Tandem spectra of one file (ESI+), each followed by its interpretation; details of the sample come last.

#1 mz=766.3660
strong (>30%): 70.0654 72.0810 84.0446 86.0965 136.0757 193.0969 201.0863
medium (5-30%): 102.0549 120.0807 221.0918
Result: Low-mass fragments fit 102.0549 C4H8NO2+, 86.0965 C5H12N+, 84.0446 C4H6NO+, 72.0810 C4H10N+, 70.0654 C4H8N+. Commonly read as 86.0965 (leucine or isoleucine immonium), 84.0446 (glutamate or glutamine fragment), 70.0654 (proline immonium), though other structures fit. Retention time: 2.2 min.

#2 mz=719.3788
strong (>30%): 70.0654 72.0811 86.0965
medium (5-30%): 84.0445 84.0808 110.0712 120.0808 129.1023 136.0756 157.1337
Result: Low-mass fragments fit 86.0965 C5H12N+, 84.0808 C5H10N+, 84.0445 C4H6NO+, 72.0811 C4H10N+, 70.0654 C4H8N+. Commonly read as 86.0965 (leucine or isoleucine immonium), 70.0654 (proline immonium), though other structures fit. Retention time: 2.6 min.

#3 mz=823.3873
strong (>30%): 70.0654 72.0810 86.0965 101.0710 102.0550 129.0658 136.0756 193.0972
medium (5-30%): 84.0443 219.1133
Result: Low-mass fragments fit 129.0658 C5H9N2O2+, 102.0550 C4H8NO2+, 101.0710 C4H9N2O+, 86.0965 C5H12N+, 84.0443 C4H6NO+, 72.0810 C4H10N+, 70.0654 C4H8N+. Commonly read as 86.0965 (leucine or isoleucine immonium), 84.0443 (glutamate or glutamine fragment), 70.0654 (proline immonium), though other structures fit. Retention time: 2.2 min.

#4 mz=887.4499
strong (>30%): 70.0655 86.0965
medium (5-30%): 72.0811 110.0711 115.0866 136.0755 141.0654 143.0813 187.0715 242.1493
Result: Low-mass fragments fit 143.0813 C6H11N2O2+, 141.0654 C6H9N2O2+, 115.0866 C5H11N2O+, 86.0965 C5H12N+, 72.0811 C4H10N+, 70.0655 C4H8N+. Commonly read as 86.0965 (leucine or isoleucine immonium), 70.0655 (proline immonium), though other structures fit. Retention time: 2.5 min.

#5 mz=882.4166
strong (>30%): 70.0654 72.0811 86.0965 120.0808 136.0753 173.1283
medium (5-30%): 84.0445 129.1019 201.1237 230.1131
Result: Best ion formula, uncertain: C50H56N7O8+. Retention time: 2.4 min.
Peaks: 230.1131 C9H16N3O4+; 201.1237 C9H17N2O3+; 173.1283 C8H17N2O2+; 136.0753 C8H10NO+; 86.0965 C5H12N+; 84.0445 C4H6NO+; 72.0811 C4H10N+; 70.0654 C4H8N+

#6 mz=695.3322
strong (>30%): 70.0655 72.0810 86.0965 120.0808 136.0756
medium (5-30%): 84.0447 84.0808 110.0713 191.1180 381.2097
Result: Low-mass fragments fit 86.0965 C5H12N+, 84.0808 C5H10N+, 84.0447 C4H6NO+, 72.0810 C4H10N+, 70.0655 C4H8N+. Commonly read as 86.0965 (leucine or isoleucine immonium), 84.0808 (lysine or pipecolate immonium), 84.0447 (glutamate or glutamine fragment), though other structures fit. Retention time: 2.2 min.

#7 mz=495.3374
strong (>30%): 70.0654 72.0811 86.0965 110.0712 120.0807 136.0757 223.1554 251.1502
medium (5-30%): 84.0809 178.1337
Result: Low-mass fragments fit 86.0965 C5H12N+, 84.0809 C5H10N+, 72.0811 C4H10N+, 70.0654 C4H8N+. Commonly read as 86.0965 (leucine or isoleucine immonium), 84.0809 (lysine or pipecolate immonium), 70.0654 (proline immonium), though other structures fit. Retention time: 2.3 min.

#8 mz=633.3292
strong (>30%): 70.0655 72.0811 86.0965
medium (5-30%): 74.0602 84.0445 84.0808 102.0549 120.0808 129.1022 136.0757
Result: Low-mass fragments fit 102.0549 C4H8NO2+, 86.0965 C5H12N+, 84.0808 C5H10N+, 84.0445 C4H6NO+, 74.0602 C3H8NO+, 72.0811 C4H10N+, 70.0655 C4H8N+. Commonly read as 86.0965 (leucine or isoleucine immonium), 84.0445 (glutamate or glutamine fragment), 70.0655 (proline immonium), though other structures fit. Retention time: 2.6 min.

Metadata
Source: Mus musculus
Mass spectrometer: Q Exactive
Preparation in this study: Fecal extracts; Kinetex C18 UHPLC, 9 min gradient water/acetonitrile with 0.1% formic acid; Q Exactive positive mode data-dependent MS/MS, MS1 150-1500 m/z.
Method: C18 UHPLC, Q Exactive, positive mode
Strain: C57BL/6N
Material: feces
Project: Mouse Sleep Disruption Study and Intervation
